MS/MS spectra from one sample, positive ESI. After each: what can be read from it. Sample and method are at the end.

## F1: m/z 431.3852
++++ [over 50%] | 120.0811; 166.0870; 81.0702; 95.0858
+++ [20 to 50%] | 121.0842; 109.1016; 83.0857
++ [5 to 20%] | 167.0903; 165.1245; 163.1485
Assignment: Best ion formula, uncertain: C24H51N2O4+. A better scan would help confirm this. Confidence 0.78. tR 1.3 min. Energy setting: 30.
Assigned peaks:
  81.0702: C6H9+
  83.0857: C6H11+
  95.0858: C7H11+
  109.1016: C8H13+
  120.0811: C8H10N+
  163.1485: C12H19+
  165.1245: C6H17N2O3+
  166.0870: C9H12NO2+

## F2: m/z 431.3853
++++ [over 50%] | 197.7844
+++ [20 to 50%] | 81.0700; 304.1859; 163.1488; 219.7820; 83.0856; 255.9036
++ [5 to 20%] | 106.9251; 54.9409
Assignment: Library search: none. No confident formula. Small ions: 163.1488 C12H19+, 83.0856 C6H11+, 81.0700 C6H9+. tR 1.5 min. Energy setting: 30.

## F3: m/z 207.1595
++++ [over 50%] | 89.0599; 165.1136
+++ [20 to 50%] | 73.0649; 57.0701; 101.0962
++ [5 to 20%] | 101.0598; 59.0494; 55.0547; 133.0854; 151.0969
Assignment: [M+H]+ of C10H22O4, probably Triethylene glycol monobutyl ether, CCCCOCCOCCOCCO. Likely class: Organooxygen compounds. Confidence 0.71. tR 1.2 min. Energy setting: 30.
Chance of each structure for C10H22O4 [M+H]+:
  Triethylene glycol monobutyl ether, CCCCOCCOCCOCCO (71%)
  not listed (29%)
Assigned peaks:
  55.0547: C4H7+ (C6H16O4 lost)
  57.0701: C4H9+ (C6H14O4 lost)
  59.0494: C3H7O+ (C7H16O3 lost)
  73.0649: C4H9O+ (C6H14O3 lost)
  89.0599: C4H9O2+ (C6H14O2 lost)
  101.0598: C5H9O2+ (C5H14O2 lost)
  101.0962: C6H13O+ (C4H10O3 lost)
  133.0854: C6H13O3+ (C4H10O lost)
  151.0969: C6H15O4+ (C4H8 lost)
  165.1136: C7H17O4+ (C3H6 lost)

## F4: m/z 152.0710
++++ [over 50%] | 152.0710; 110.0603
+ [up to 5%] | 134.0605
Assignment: Ion C8H10NO2+, likely [M+H]+ of C8H9NO2; structure open. Confidence 0.77. tR 1.4 min. Energy setting: 30.
Chance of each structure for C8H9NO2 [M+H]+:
  Acetaminophen, CC(=O)Nc1ccc(O)cc1 (41%)
  3-Acetamidophenol, CC(=O)Nc1cccc(O)c1 (3%)
  not listed (56%)
Assigned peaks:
  110.0603: C6H8NO+ (C2H2O lost)
  152.0710: C8H10NO2+ (precursor)

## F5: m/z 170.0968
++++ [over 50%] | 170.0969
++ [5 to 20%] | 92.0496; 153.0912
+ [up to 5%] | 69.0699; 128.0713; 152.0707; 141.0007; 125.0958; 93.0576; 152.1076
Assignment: Composition C12H12N+; not identified further. Possibly formed in the source. tR 1.3 min. Energy setting: 30.

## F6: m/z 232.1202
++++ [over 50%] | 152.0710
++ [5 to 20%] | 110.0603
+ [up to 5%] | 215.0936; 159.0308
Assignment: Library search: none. No confident formula. Small ions: 110.0603 C6H8NO+. tR 1.5 min. Energy setting: 30.

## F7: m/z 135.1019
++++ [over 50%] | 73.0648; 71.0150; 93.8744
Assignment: Ion C6H15O3+, likely [M+H]+ of C6H14O3; structure open. tR 1.3 min. Energy setting: 30.

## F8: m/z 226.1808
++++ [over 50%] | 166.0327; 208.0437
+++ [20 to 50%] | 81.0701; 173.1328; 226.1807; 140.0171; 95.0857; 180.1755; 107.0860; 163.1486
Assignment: Composition C13H24NO2+; not identified further. A better scan would help confirm this. Confidence 0.98. The spectrum may be mixed. tR 1.4 min. Energy setting: 30.
Assigned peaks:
  81.0701: C6H9+ (C7H15NO2 lost)
  95.0857: C7H11+ (C6H13NO2 lost)
  107.0860: C8H11+ (C5H13NO2 lost)
  163.1486: C12H19+ (CH5NO2 lost)
  173.1328: C13H17+ (2 H2O + NH3 lost)
  180.1755: C12H22N+ (CH2O2 lost)
  226.1807: C13H24NO2+ (precursor)

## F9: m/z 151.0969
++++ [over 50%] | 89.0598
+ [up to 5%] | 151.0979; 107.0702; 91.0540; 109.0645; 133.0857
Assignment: [M+H]+ of C6H14O4, probably Triethylene glycol, OCCOCCOCCO. Likely class: Organooxygen compounds. Confidence 0.81. tR 1.5 min. Energy setting: 30.
Chance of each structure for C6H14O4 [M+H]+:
  Triethylene glycol, OCCOCCOCCO (81%)
  not listed (19%)
Assigned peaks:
  89.0598: C4H9O2+ (C2H6O2 lost)
  151.0979: C6H15O4+ (precursor)

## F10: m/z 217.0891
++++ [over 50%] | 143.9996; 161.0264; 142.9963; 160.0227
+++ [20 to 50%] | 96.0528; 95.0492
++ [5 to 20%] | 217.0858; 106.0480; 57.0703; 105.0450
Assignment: Probably not a sample metabolite as such: magnesium adduct ion, MgC4H16N3O4Na+. Confidence 0.55. tR 1.0 min. Energy setting: 30.

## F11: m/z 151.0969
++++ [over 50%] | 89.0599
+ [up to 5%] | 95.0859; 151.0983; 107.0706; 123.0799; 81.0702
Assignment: [M+H]+ of C6H14O4, probably Triethylene glycol, OCCOCCOCCO. Likely class: Organooxygen compounds. Confidence 0.81. tR 1.2 min. Energy setting: 30.
Chance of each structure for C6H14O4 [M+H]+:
  Triethylene glycol, OCCOCCOCCO (81%)
  not listed (19%)
Assigned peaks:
  89.0599: C4H9O2+ (C2H6O2 lost)
  151.0983: C6H15O4+ (precursor)

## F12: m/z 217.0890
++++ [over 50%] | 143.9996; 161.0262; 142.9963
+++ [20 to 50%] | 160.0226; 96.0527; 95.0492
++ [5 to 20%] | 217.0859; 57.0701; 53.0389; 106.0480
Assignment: Probably not a sample metabolite as such: magnesium adduct ion, MgC4H16N3O4Na+. Confidence 0.55. tR 1.6 min. Energy setting: 30.

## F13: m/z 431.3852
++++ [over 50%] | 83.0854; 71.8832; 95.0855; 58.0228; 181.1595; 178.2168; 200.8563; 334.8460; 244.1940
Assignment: Best ion formula, uncertain: C24H51N2O4+. A better scan would help confirm this. Much of the strong signal is not assigned to this ion. tR 1.3 min. Energy setting: 30.

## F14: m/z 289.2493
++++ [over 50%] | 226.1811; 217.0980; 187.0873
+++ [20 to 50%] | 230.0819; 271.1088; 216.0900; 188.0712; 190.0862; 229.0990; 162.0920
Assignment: Best ion formula, uncertain: C15H33N2O3+. A better scan would help confirm this. tR 1.5 min. Energy setting: 30.

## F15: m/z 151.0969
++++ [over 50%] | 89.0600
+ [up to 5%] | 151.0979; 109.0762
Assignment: [M+H]+ of C6H14O4, probably Triethylene glycol, OCCOCCOCCO. Likely class: Organooxygen compounds. Confidence 0.77. tR 1.6 min. Energy setting: 30.
Chance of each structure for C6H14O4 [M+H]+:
  Triethylene glycol, OCCOCCOCCO (77%)
  not listed (23%)
Assigned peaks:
  89.0600: C4H9O2+ (C2H6O2 lost)
  151.0979: C6H15O4+ (precursor)

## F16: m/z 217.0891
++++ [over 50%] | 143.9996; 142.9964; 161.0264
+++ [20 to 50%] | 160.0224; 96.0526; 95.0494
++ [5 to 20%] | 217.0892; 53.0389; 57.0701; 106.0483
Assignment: Probably not a sample metabolite as such: magnesium adduct ion, MgC4H16N3O4Na+. Confidence 0.55. tR 1.4 min. Energy setting: 30.

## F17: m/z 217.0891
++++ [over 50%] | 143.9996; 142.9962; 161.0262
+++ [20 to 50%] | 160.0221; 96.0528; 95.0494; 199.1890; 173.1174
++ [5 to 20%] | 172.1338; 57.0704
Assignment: Probably not a sample metabolite as such: magnesium adduct ion, MgC4H16N3O4Na+. Confidence 0.55. The spectrum may be mixed. tR 1.2 min. Energy setting: 30.

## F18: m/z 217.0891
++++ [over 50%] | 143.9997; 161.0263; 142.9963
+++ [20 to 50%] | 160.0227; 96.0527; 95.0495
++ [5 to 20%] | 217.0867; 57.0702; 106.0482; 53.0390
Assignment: Probably not a sample metabolite as such: magnesium adduct ion, MgC4H16N3O4Na+. Confidence 0.55. tR 1.4 min. Energy setting: 30.

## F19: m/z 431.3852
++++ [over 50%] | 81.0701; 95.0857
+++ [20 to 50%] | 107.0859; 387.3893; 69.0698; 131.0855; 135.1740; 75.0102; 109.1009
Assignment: Best ion formula, uncertain: C24H51N2O4+. A better scan would help confirm this. Confidence 0.78. tR 1.1 min. Energy setting: 30.
Assigned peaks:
  69.0698: C5H9+
  81.0701: C6H9+
  95.0857: C7H11+
  107.0859: C8H11+
  109.1009: C8H13+
  131.0855: C10H11+

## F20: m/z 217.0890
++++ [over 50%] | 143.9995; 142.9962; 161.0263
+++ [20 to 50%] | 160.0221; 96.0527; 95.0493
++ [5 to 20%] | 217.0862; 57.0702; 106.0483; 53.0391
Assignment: Probably not a sample metabolite as such: magnesium adduct ion, MgC4H16N3O4Na+. Confidence 0.55. tR 1.2 min. Energy setting: 30.

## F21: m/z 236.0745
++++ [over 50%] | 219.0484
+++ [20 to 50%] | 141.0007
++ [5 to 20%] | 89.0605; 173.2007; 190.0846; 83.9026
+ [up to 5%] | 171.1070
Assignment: [M+NH4]+ of C12H10O2S, probably Diphenylsulfone, O=S(=O)(c1ccccc1)c1ccccc1. Confidence 0.87. tR 1.4 min. Energy setting: 30.
Chance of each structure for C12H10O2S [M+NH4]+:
  Diphenylsulfone, O=S(=O)(c1ccccc1)c1ccccc1 (87%)
  not listed (13%)
Assigned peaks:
  141.0007: C6H5O2S+ (C6H9N lost)
  219.0484: C12H11O2S+ (NH3 lost)

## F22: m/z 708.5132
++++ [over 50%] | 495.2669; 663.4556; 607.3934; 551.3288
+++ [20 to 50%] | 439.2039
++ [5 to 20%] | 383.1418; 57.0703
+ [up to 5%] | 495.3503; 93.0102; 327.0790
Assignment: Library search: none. Tentative formulas, best first: C44H71NO4P+ (82% of fragment height). Losses from the precursor: C2H7N to 663.4556. Small ions: 57.0703 C4H9+. tR 1.0 min. Energy setting: 30.

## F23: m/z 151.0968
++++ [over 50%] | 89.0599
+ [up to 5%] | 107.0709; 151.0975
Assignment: Ion C6H15O4+, likely [M+H]+ of C6H14O4; structure open. Confidence 0.77. tR 1.3 min. Energy setting: 30.
Chance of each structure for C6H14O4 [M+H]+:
  Triethylene glycol, OCCOCCOCCO (41%)
  not listed (59%)
Assigned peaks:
  89.0599: C4H9O2+ (C2H6O2 lost)
  151.0975: C6H15O4+ (precursor)

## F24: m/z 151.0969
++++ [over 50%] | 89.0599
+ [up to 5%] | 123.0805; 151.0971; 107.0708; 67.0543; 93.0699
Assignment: [M+H]+ of C6H14O4, probably Triethylene glycol, OCCOCCOCCO. Likely class: Organooxygen compounds. Confidence 0.81. tR 1.4 min. Energy setting: 30.
Chance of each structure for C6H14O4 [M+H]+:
  Triethylene glycol, OCCOCCOCCO (81%)
  not listed (19%)
Assigned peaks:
  89.0599: C4H9O2+ (C2H6O2 lost)
  151.0971: C6H15O4+ (precursor)

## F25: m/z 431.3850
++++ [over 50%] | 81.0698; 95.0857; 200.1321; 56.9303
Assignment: Best ion formula, uncertain: C24H51N2O4+. A better scan would help confirm this. Confidence 0.78. tR 1.2 min. Energy setting: 30.
Assigned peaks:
  81.0698: C6H9+
  95.0857: C7H11+

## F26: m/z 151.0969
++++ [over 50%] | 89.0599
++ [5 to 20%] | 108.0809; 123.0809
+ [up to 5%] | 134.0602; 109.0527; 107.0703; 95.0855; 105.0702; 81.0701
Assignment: [M+H]+ of C6H14O4, probably Triethylene glycol, OCCOCCOCCO. Likely class: Organooxygen compounds. Confidence 0.77. tR 1.4 min. Energy setting: 30.
Chance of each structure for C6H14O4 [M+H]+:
  Triethylene glycol, OCCOCCOCCO (77%)
  not listed (23%)
Assigned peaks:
  89.0599: C4H9O2+ (C2H6O2 lost)

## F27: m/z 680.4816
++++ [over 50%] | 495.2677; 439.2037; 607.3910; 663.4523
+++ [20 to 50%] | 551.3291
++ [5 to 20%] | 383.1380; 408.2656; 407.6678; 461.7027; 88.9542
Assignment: [M+NH4]+ of C42H63O4P, probably Tris(2,4-di-tert-butylphenyl)phosphate, CC(C)(C)c1ccc(OP(=O)(Oc2ccc(C(C)(C)C)cc2C(C)(C)C)Oc2ccc(C(C)(C)C)cc2C(C)(C)C)c(C(C)(C)C)c1. Likely class: Organic phosphoric acids and derivatives. Confidence 0.82. tR 1.0 min. Energy setting: 30.
Chance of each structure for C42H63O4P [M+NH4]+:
  Tris(2,4-di-tert-butylphenyl)phosphate, CC(C)(C)c1ccc(OP(=O)(Oc2ccc(C(C)(C)C)cc2C(C)(C)C)Oc2ccc(C(C)(C)C)cc2C(C)(C)C)c(C(C)(C)C)c1 (82%)
  not listed (18%)
Assigned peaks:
  439.2037: C26H32O4P+
  495.2677: C30H40O4P+ (C12H27N lost)
  551.3291: C34H48O4P+ (C8H19N lost)
  607.3910: C38H56O4P+ (C4H11N lost)

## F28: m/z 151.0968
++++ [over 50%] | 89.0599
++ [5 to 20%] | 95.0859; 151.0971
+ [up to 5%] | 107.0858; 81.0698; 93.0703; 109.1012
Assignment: [M+H]+ of C6H14O4, probably Triethylene glycol, OCCOCCOCCO. Likely class: Organooxygen compounds. Confidence 0.76. tR 1.2 min. Energy setting: 30.
Chance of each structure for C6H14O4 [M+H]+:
  Triethylene glycol, OCCOCCOCCO (76%)
  not listed (24%)
Assigned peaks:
  89.0599: C4H9O2+ (C2H6O2 lost)
  151.0971: C6H15O4+ (precursor)

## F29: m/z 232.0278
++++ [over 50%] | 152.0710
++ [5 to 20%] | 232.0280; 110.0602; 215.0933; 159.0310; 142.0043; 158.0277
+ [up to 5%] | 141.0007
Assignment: [M+H]+ of C8H9NO5S, probably Paracetamol sulfate, CC(=O)Nc1ccc(OS(=O)(=O)O)cc1. Likely class: Organic sulfuric acids and derivatives. Confidence 0.86. The spectrum may be mixed. tR 1.6 min. Energy setting: 30.
Chance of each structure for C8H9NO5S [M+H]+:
  Paracetamol sulfate, CC(=O)Nc1ccc(OS(=O)(=O)O)cc1 (86%)
  not listed (14%)
Assigned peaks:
  110.0602: C6H8NO+ (C2H2O4S lost)
  152.0710: C8H10NO2+ (SO3 lost)
  158.0277: C6H8NO2S+ (C2H2O3 lost)
  232.0280: C8H10NO5S+ (precursor)

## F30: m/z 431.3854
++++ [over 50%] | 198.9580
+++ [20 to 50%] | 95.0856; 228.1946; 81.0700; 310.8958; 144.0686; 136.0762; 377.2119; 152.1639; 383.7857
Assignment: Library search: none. No confident formula. Small ions: 136.0762 C8H10NO+, 95.0856 C7H11+, 81.0700 C6H9+. tR 1.4 min. Energy setting: 30.

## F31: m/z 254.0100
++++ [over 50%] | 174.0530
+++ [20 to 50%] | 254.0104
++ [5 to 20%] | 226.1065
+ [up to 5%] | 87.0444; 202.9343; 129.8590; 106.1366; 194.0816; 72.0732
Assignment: [M+Na]+ of C8H9NO5S, probably Paracetamol sulfate, CC(=O)Nc1ccc(OS(=O)(=O)O)cc1. Likely class: Organic sulfuric acids and derivatives. Another ion of the same compound would help confirm this. Confidence 0.85. tR 1.5 min. Energy setting: 30.
Assigned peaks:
  174.0530: C8H9NNaO2+ (SO3 lost)
  254.0104: C8H9NNaO5S+ (precursor)

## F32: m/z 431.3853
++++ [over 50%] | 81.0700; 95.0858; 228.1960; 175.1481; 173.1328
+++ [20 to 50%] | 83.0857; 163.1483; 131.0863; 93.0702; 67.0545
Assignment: Best ion formula, uncertain: C24H51N2O4+. A better scan would help confirm this. Confidence 0.78. tR 1.1 min. Energy setting: 30.
Assigned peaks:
  67.0545: C5H7+
  81.0700: C6H9+
  83.0857: C6H11+
  93.0702: C7H9+
  95.0858: C7H11+
  131.0863: C10H11+
  163.1483: C12H19+
  173.1328: C13H17+
  175.1481: C13H19+
  228.1960: C13H26NO2+

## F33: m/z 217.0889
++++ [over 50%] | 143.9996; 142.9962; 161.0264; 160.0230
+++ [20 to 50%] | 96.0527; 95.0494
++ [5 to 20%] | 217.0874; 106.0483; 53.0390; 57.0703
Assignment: Probably not a sample metabolite as such: magnesium adduct ion, MgC4H16N3O4Na+. Confidence 0.55. tR 1.0 min. Energy setting: 30.

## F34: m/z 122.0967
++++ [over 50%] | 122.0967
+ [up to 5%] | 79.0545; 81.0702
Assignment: Composition C8H12N+; not identified further. A better scan would help confirm this. Confidence 0.98. tR 1.5 min. Energy setting: 30.
Assigned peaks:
  79.0545: C6H7+ (C2H5N lost)
  81.0702: C6H9+ (C2H3N lost)
  122.0967: C8H12N+ (precursor)

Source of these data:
Instrument: Thermo Q Exactive Plus Orbitrap
Run type: pooled QC
Method: HILIC, positive mode
This injection: material: Jejunum
Dataset: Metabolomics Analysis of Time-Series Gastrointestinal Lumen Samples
